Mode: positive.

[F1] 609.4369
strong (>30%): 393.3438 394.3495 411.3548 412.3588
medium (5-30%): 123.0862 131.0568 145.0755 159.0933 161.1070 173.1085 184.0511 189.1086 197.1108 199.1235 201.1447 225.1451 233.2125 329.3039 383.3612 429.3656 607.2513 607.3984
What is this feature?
Ion formula probably C35H61O8+. Another ion of the same compound would help confirm this. RT 6.2 min.

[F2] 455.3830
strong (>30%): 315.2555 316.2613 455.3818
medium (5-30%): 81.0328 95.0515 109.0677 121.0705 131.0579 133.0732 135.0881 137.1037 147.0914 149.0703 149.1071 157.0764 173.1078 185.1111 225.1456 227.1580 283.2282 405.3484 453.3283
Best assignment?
Low-mass fragments fit 173.1078 C11H13N2+, 157.0764 C10H9N2+, 149.1071 C9H13N2+, 147.0914 C9H11N2+. RT 6.5 min.

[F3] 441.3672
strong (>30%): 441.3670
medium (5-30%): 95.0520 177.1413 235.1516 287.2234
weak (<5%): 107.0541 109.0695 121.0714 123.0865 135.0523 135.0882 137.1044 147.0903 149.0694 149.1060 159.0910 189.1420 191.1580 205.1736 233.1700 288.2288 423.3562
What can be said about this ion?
Mass differences fit H2O to 423.3562. RT 6.5 min.

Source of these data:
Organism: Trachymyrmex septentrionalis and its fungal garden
Acquired on: impact HD
Latitude and longitude as deposited: 39.87 N, 74.53 W
Extract: dichloromethane:methanol 2:1
Material: fungus garden
Dataset: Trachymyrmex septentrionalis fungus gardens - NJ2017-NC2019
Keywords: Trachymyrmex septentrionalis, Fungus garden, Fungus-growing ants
